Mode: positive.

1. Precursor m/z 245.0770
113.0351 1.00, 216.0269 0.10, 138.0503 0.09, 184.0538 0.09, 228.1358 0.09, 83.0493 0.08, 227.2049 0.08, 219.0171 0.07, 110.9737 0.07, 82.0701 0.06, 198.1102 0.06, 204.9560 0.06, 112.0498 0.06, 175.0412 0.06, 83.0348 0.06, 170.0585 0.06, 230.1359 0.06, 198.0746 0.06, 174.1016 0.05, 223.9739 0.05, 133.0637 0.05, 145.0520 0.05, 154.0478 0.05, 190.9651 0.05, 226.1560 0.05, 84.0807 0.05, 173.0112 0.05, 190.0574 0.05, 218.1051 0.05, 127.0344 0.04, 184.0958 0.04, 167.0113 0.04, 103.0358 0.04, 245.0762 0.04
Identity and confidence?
C9H13N2O6+; most likely C9H12N2O6 as [M+H]+. No structure assigned. (p = 0.71). Elutes at 0.7 min.
Annotated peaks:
- 83.0493: C5H7O+
- 84.0807: C5H10N+
- 113.0351: C4H5N2O2+
- 245.0762: precursor

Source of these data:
Organism: Mus musculus
Instrument: maXis
Preparation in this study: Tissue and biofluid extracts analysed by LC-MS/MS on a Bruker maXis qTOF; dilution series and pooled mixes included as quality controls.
Treatment: saline, Streptococcus
Material: liver
Study: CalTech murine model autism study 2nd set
